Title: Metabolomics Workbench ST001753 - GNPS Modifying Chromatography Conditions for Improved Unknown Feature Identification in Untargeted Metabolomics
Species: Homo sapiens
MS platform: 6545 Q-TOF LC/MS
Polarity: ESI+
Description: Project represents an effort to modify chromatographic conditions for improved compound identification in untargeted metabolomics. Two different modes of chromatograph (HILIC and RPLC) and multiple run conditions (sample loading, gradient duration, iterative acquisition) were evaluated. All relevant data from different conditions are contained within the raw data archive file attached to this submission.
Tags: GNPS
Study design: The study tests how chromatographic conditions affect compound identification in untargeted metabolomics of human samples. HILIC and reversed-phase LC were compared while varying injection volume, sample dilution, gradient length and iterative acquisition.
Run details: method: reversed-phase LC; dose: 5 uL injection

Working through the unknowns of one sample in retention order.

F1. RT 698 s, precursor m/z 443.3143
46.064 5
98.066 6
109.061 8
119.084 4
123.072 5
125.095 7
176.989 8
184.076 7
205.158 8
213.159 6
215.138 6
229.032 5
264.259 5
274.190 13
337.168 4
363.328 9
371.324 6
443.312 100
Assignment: Low-mass fragments fit 46.064 C2H8N+.

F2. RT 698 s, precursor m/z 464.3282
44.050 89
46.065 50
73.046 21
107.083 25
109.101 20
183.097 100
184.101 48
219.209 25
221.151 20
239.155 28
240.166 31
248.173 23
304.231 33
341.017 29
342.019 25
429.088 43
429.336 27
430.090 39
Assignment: Low-mass fragments fit 109.101 C8H13+, 46.065 C2H8N+, 44.050 C2H6N+.

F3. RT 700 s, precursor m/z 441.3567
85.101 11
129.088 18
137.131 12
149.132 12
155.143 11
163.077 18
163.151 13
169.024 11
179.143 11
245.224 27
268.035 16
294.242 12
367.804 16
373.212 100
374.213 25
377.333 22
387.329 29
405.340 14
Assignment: Low-mass fragments fit 85.101 C6H13+.
